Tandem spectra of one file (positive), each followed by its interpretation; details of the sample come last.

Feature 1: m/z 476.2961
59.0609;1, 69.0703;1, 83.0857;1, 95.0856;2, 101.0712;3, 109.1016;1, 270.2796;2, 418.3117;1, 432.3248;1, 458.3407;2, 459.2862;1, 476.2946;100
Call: Fragments with one fitting formula: 109.1016 C8H13+, 101.0712 C4H9N2O+, 95.0856 C7H11+, 83.0857 C6H11+, 69.0703 C5H9+, 59.0609 C2H7N2+. Retention time: 271 s.

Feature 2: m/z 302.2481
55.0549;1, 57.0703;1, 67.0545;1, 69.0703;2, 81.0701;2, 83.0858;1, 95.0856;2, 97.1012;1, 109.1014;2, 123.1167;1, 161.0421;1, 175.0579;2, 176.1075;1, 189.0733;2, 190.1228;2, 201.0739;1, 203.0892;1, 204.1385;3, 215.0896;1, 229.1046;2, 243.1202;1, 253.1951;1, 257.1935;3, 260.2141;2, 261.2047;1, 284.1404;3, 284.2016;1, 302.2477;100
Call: Best ion formula, uncertain: C20H32NO+. (p = 0.76). Retention time: 269 s.
Peak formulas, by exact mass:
- 55.0549 C4H7+
- 57.0703 C4H9+
- 67.0545 C5H7+
- 69.0703 C5H9+
- 81.0701 C6H9+
- 83.0858 C6H11+
- 95.0856 C7H11+
- 97.1012 C7H13+
- 109.1014 C8H13+
- 123.1167 C9H15+
- 176.1075 C11H14NO+
- 190.1228 C12H16NO+
- 204.1385 C13H18NO+
- 253.1951 C19H25+
- 260.2141 C18H28O+•
- 302.2477 C20H32NO+ (precursor)

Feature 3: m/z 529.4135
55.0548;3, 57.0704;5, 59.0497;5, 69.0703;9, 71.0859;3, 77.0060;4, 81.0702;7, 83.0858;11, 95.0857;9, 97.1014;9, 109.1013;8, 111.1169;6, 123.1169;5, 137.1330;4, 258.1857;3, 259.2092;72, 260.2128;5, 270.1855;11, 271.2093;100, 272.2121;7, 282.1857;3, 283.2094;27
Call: Fragments with one fitting formula: 123.1169 C9H15+, 111.1169 C8H15+, 109.1013 C8H13+, 97.1014 C7H13+, 95.0857 C7H11+, 83.0858 C6H11+, 81.0702 C6H9+, 69.0703 C5H9+, 57.0704 C4H9+. Retention time: 273 s.

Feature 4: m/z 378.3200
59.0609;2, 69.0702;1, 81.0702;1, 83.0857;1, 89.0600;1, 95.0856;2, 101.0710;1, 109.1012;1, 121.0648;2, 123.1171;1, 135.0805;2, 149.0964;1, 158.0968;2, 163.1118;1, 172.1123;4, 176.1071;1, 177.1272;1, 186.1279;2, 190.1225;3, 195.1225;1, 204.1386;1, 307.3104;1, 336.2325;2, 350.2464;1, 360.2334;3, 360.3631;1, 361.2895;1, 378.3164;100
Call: Fragments with one fitting formula: 172.1123 C12H14N+, 158.0968 C11H12N+, 149.0964 C10H13O+, 123.1171 C9H15+, 109.1012 C8H13+, 101.0710 C4H9N2O+, 95.0856 C7H11+, 89.0600 C4H9O2+, 83.0857 C6H11+, 81.0702 C6H9+, 69.0702 C5H9+, 59.0609 C2H7N2+. Often a marker: 89.0600 (polyethylene glycol unit); isomers are possible. Retention time: 273 s.

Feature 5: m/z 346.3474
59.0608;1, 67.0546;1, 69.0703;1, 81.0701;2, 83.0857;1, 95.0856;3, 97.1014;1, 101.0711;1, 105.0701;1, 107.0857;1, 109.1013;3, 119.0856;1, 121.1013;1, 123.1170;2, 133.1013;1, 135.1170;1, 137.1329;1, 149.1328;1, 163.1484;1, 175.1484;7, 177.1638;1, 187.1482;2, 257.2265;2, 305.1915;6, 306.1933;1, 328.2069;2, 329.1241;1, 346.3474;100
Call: Fragments with one fitting formula: 163.1484 C12H19+, 149.1328 C11H17+, 137.1329 C10H17+, 135.1170 C10H15+, 133.1013 C10H13+, 123.1170 C9H15+, 121.1013 C9H13+, 119.0856 C9H11+, 109.1013 C8H13+, 107.0857 C8H11+, 105.0701 C8H9+, 101.0711 C4H9N2O+, 97.1014 C7H13+, 95.0856 C7H11+, 83.0857 C6H11+, 81.0701 C6H9+, 69.0703 C5H9+, 67.0546 C5H7+, 59.0608 C2H7N2+. Retention time: 269 s.

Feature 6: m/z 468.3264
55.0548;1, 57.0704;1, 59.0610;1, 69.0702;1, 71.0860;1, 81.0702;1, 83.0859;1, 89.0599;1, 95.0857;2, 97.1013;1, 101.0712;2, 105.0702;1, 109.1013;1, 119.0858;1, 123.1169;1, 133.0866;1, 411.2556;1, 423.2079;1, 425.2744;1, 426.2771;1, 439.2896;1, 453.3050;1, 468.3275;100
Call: Fragments with one fitting formula: 133.0866 C6H13O3+, 123.1169 C9H15+, 119.0858 C9H11+, 109.1013 C8H13+, 105.0702 C8H9+, 101.0712 C4H9N2O+, 97.1013 C7H13+, 95.0857 C7H11+, 89.0599 C4H9O2+, 83.0859 C6H11+, 81.0702 C6H9+, 71.0860 C5H11+, 69.0702 C5H9+, 59.0610 C2H7N2+, 57.0704 C4H9+, 55.0548 C4H7+. Often a marker: 133.0866 (polyethylene glycol unit), 89.0599 (polyethylene glycol unit); isomers are possible. Retention time: 272 s.

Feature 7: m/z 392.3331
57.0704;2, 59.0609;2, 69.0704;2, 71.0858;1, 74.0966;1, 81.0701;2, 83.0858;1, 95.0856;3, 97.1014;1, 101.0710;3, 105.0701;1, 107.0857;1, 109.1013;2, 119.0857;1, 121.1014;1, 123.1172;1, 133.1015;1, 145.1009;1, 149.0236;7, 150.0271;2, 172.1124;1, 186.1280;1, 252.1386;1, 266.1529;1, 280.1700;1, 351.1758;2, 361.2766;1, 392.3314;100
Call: Fragments with one fitting formula: 172.1124 C12H14N+, 145.1009 C11H13+, 133.1015 C10H13+, 123.1172 C9H15+, 121.1014 C9H13+, 119.0857 C9H11+, 109.1013 C8H13+, 107.0857 C8H11+, 105.0701 C8H9+, 101.0710 C4H9N2O+, 97.1014 C7H13+, 95.0856 C7H11+, 83.0858 C6H11+, 81.0701 C6H9+, 74.0966 C4H12N+, 71.0858 C5H11+, 69.0704 C5H9+, 59.0609 C2H7N2+, 57.0704 C4H9+. Retention time: 267 s.

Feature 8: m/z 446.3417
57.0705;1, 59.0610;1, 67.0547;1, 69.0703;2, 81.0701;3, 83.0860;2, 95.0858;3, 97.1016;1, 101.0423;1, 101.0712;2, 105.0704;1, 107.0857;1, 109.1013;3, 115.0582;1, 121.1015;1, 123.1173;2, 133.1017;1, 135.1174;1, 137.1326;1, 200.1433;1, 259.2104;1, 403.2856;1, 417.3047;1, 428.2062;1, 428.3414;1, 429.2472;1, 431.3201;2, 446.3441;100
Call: Candidate ion formulas, none certain: C31H44NO+, score 0.66. Assuming C31H44NO+: fragments: 200.1433 C14H18N+, 137.1326 C10H17+, 135.1174 C10H15+, 133.1017 C10H13+, 123.1173 C9H15+, 121.1015 C9H13+, 109.1013 C8H13+, 107.0857 C8H11+, 105.0704 C8H9+, 97.1016 C7H13+, 95.0858 C7H11+, 83.0860 C6H11+, 81.0701 C6H9+, 69.0703 C5H9+, 67.0547 C5H7+, 57.0705 C4H9+. Retention time: 271 s.

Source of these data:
Source given for the study: environmental samples
Acquired on: Q Exactive
Preparation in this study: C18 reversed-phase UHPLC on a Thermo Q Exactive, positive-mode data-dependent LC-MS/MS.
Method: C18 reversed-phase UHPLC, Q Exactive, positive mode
Project: EMP 500 Metabolomics
MassIVE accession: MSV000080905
